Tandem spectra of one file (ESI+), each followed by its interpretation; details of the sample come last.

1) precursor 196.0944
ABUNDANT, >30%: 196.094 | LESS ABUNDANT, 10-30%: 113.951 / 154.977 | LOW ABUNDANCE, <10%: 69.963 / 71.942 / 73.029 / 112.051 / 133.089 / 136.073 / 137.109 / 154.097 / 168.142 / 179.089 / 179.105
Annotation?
Neutral losses: C2H4O2 to 136.073. Small ions: 73.029 C3H5O2+. tR 0.3 min.

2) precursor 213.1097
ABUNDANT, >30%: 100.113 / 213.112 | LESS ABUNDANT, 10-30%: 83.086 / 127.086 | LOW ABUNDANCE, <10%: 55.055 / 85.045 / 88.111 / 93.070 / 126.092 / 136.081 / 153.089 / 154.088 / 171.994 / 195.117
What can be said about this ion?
Small ions: 83.086 C6H11+, 55.055 C4H7+. tR 0.4 min.

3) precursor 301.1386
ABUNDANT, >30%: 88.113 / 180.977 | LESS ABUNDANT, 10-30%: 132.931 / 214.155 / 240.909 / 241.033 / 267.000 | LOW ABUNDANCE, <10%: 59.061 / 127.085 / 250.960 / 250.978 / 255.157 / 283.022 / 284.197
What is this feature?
Small ions: 88.113 C5H14N+, 59.061 C2H7N2+. tR 0.4 min.

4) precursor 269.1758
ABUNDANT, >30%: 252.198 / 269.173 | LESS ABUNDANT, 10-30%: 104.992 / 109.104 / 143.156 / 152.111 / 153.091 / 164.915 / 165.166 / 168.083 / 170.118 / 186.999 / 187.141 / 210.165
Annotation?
Not annotated. tR 0.5 min.

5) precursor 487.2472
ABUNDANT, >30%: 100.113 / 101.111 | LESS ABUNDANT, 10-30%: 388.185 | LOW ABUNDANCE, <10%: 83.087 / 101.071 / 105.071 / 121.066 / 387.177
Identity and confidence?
Small ions: 105.071 C8H9+, 100.113 C6H14N+, 83.087 C6H11+. tR 0.5 min.

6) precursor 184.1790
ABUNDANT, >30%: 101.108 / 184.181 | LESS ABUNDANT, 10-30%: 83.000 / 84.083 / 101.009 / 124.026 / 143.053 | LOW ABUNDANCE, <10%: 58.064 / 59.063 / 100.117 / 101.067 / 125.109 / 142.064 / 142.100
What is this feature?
Small ions: 58.064 C3H8N+. tR 0.9 min.

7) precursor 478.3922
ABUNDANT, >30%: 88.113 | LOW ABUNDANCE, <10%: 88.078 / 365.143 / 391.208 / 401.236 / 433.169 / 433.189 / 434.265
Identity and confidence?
Small ions: 88.113 C5H14N+. Tentative formulas, best first: C29H52NO4+, score 0.09. tR 0.9 min.

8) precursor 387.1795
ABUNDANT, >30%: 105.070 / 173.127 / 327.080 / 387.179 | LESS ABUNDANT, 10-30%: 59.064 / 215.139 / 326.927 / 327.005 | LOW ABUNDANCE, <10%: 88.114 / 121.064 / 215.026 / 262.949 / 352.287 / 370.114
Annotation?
C22H27O6+; most likely C22H26O6 as [M+H]+. No structure assigned. tR 1.0 min.

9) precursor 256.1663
ABUNDANT, >30%: 105.033 [C7H5O+ (loss of C5H17N3O2)] / 154.975 / 163.075 [C10H11O2+ (loss of C2H11N3O)] / 239.139 [C12H19N2O3+ (loss of NH3)] / 256.165 [precursor] | LESS ABUNDANT, 10-30%: 113.951 / 127.085 / 173.129 [C8H17N2O2+ (loss of C4H5NO)] / 197.093 [C9H13N2O3+ (loss of C3H9N)] / 214.155 [C10H20N3O2+ (loss of C2H2O)] | LOW ABUNDANCE, <10%: 59.055 / 84.081 [C5H10N+ (loss of C7H12N2O3)] / 85.042 / 89.062
Identity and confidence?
Tentative composition C12H22N3O3+. tR 1.1 min.

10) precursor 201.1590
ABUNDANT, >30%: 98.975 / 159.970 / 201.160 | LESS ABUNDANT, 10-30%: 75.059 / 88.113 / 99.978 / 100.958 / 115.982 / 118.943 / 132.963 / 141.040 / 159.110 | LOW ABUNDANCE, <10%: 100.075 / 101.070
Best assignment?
Small ions: 101.070 C4H9N2O+. tR 1.3 min.

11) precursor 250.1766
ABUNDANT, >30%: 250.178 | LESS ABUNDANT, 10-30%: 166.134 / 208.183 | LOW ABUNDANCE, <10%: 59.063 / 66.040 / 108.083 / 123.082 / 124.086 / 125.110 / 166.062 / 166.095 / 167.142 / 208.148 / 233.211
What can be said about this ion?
Not annotated. tR 2.1 min.

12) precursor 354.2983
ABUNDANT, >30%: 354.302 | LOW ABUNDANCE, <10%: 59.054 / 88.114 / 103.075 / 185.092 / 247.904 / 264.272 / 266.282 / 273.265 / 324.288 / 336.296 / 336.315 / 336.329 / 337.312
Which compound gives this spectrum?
Neutral losses: CH2O to 324.288. tR 2.6 min.

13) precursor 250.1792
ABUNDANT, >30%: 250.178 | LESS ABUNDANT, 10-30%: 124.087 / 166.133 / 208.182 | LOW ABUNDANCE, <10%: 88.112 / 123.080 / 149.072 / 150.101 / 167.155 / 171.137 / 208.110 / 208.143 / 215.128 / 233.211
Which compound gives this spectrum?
Small ions: 88.112 C5H14N+. tR 2.6 min.

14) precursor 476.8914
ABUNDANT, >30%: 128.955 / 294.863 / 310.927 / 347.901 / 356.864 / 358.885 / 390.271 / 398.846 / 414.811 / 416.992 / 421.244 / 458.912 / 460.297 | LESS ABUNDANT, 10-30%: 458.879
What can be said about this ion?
Neutral losses: H2O to 458.879, C6H6 to 398.846. tR 4.1 min.

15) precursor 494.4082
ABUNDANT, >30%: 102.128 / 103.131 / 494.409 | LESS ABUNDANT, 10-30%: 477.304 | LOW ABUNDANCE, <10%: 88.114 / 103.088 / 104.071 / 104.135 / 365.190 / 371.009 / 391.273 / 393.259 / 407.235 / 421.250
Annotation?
Small ions: 104.071 C4H10NO2+, 102.128 C6H16N+. tR 4.8 min.

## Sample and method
Material: lipid standards
Run type: standard
Method: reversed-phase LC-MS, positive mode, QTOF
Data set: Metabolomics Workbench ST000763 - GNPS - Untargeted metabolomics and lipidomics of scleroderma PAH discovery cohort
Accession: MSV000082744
